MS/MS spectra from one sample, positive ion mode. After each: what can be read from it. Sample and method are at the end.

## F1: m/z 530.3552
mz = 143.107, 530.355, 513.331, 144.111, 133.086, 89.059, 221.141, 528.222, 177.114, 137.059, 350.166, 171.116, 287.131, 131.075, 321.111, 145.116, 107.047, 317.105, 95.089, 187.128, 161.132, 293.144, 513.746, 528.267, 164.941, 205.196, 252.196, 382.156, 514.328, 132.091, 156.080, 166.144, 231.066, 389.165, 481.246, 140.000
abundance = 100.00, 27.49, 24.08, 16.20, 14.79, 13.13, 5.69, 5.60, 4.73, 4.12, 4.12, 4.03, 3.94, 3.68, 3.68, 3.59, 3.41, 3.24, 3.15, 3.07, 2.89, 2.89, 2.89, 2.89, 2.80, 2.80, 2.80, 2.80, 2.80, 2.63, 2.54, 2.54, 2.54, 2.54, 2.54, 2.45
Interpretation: C24H52NO11+; most likely C24H48O11 as [M+NH4]+. No structure assigned. This scan alone may not settle the call. (p = 0.83). RT 253 s.
Peak formulas, by exact mass: 530.355 = precursor; 171.116 = C13H15+; 143.107 = C8H15O2+; 137.059 = C8H9O2+; 133.086 = C6H13O3+
Chance of each structure for C24H48O11 [M+NH4]+: CCCCCC(=O)OCCOCCOCCOCCOCCOCCOCCOCCOCCO 35%; CCC(C)CC(=O)OCCOCCOCCOCCOCCOCCOCCOCCOCCO (in silico) 5%; not listed 60%

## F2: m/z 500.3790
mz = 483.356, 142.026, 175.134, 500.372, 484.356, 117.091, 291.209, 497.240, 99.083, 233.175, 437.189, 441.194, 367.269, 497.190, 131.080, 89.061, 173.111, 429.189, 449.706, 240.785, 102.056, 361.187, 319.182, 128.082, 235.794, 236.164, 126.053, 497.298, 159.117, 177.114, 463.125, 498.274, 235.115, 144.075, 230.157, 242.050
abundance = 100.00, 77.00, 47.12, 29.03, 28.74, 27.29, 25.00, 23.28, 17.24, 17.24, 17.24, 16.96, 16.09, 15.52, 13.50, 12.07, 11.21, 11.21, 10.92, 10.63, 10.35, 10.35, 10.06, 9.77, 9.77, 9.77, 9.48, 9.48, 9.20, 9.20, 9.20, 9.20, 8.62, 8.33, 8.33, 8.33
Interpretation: Ion formula probably C24H54NO9+. This scan alone may not settle the call. RT 259 s.

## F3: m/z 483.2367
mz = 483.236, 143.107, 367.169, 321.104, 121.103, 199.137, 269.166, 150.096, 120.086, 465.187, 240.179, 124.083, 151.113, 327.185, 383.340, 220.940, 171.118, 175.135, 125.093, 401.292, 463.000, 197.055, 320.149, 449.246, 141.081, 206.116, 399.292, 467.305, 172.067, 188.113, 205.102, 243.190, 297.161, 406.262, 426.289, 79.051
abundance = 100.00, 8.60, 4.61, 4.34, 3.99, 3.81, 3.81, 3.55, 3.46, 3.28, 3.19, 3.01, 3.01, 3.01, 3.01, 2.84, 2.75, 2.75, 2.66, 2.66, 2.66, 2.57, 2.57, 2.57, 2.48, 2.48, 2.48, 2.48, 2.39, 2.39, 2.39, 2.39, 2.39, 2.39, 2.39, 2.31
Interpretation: Composition C26H36NaO7+; not identified further. Another ion of the same compound would help confirm this. RT 255 s.

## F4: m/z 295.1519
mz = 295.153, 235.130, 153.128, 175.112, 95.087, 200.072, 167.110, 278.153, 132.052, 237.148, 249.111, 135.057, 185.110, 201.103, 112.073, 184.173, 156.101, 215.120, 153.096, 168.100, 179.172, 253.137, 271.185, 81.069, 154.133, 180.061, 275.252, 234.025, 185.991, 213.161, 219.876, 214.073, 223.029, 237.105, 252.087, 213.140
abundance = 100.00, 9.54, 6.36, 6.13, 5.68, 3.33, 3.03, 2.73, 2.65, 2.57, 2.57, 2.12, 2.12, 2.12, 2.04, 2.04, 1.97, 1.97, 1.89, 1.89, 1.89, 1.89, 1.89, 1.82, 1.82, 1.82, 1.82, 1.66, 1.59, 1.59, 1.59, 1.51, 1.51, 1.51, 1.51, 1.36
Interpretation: Ion formula probably C14H24NaO5+. RT 257 s.

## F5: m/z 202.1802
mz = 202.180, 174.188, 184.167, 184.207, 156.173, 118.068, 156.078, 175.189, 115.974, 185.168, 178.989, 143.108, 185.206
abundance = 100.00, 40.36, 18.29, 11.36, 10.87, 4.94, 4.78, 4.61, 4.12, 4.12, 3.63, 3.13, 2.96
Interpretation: Ion formula probably C11H24NO2+. RT 259 s.

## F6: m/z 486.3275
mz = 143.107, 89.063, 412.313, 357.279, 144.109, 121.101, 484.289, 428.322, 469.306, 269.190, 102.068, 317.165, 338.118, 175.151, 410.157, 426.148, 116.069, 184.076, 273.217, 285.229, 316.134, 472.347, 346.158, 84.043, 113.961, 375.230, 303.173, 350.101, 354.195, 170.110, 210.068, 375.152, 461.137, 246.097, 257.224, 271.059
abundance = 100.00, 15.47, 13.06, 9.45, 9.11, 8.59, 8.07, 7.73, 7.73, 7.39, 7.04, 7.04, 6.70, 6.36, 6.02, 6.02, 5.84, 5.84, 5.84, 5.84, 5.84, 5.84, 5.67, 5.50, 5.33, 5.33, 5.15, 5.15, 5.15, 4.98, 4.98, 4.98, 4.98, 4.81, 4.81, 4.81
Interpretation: Ion formula probably C22H48NO10+. Another ion of the same compound would help confirm this. (p = 0.69). RT 253 s.
Peak formulas, by exact mass: 246.097 = C10H16NO6+; 184.076 = C12H10NO+; 143.107 = C8H15O2+; 121.101 = C9H13+

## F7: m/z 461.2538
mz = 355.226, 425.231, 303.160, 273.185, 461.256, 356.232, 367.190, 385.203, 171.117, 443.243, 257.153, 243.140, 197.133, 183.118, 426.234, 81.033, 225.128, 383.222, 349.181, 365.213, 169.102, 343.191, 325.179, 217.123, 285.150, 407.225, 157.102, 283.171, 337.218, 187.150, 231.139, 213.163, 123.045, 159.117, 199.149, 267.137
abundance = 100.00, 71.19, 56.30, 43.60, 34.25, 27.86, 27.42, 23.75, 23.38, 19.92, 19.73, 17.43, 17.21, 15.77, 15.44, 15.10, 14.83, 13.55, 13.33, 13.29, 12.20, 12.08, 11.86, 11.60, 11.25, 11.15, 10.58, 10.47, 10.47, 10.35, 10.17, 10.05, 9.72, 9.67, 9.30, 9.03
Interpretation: C26H37O7+; most likely C26H36O7 as [M+H]+. No structure assigned. (p = 0.87). RT 255 s.
Peak formulas, by exact mass: 461.256 = precursor; 443.243 = C26H35O6+; 385.203 = C23H29O5+; 383.222 = C24H31O4+; 367.190 = C23H27O4+; 355.226 = C23H31O3+; 349.181 = C23H25O3+; 343.191 = C21H27O4+; 303.160 = C18H23O4+; 273.185 = C18H25O2+; 257.153 = C17H21O2+; 231.139 = C15H19O2+; 225.128 = C16H17O+; 217.123 = C14H17O2+; 213.163 = C16H21+; 199.149 = C15H19+; 197.133 = C15H17+; 171.117 = C13H15+; 169.102 = C13H13+; 159.117 = C12H15+; 157.102 = C12H13+; 123.045 = C7H7O2+; 81.033 = C5H5O+

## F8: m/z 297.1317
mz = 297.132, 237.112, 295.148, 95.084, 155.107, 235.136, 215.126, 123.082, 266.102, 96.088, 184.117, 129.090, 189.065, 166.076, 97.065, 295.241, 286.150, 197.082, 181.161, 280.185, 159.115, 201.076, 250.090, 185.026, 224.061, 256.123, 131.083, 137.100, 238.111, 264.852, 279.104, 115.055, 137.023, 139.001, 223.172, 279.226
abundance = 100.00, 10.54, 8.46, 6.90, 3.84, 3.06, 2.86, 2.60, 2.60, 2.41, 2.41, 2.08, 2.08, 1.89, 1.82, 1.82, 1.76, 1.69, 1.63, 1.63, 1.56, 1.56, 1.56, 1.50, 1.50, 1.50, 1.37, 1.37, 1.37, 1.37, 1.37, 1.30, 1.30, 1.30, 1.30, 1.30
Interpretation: Composition C13H22NaO6+; not identified further. This scan alone may not settle the call. RT 253 s.

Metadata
Organism: Homo sapiens
Mass spectrometer: maXis impact HD
Study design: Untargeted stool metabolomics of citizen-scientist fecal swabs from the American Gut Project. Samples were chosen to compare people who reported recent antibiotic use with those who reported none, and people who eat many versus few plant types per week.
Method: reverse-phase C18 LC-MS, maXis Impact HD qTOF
Extract: 90% ethanol-water
Material: stool (fecal swab)
Data set: American Gut Phase 1 - Metabolomics
Accession: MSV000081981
